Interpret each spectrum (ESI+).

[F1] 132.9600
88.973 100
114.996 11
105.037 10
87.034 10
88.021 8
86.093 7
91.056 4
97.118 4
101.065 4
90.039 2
Reads as inorganic or metal-containing ion. A better scan would help confirm this. RT = 1.5 min

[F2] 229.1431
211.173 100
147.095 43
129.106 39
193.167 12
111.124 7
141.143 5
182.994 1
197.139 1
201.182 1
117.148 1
Tentative composition C12H21O4+. A better scan would help confirm this. Much of the strong signal is not assigned to this ion. RT = 1.5 min

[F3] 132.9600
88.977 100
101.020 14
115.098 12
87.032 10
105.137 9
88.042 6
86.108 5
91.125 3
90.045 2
Reads as inorganic or metal-containing ion. A better scan would help confirm this. RT = 1.5 min

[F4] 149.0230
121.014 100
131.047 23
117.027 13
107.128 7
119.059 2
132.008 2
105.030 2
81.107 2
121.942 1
Tentative composition C8H5O3+. A better scan would help confirm this. Much of the strong signal is not assigned to this ion. RT = 1.5 min

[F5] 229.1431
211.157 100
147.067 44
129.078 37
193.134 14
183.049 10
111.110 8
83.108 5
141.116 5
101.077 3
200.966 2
Tentative composition C12H21O4+. A better scan would help confirm this. Much of the strong signal is not assigned to this ion. RT = 1.5 min

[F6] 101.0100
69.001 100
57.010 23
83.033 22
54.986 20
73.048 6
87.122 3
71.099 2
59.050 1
Reads as inorganic or metal-containing ion. A better scan would help confirm this. RT = 1.5 min

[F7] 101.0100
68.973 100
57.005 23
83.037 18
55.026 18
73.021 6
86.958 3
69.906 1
Reads as inorganic or metal-containing ion. A better scan would help confirm this. RT = 1.6 min

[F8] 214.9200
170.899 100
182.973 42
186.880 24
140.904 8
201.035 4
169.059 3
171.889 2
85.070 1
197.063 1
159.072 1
Reads as inorganic or metal-containing ion. A better scan would help confirm this. RT = 1.6 min

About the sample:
Organism: Homo sapiens
Instrument: LTQ Orbitrap Velos (Thermo Scientific)
Preparation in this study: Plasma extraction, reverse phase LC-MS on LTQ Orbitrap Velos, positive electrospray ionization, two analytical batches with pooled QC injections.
Material: maternal plasma
Study: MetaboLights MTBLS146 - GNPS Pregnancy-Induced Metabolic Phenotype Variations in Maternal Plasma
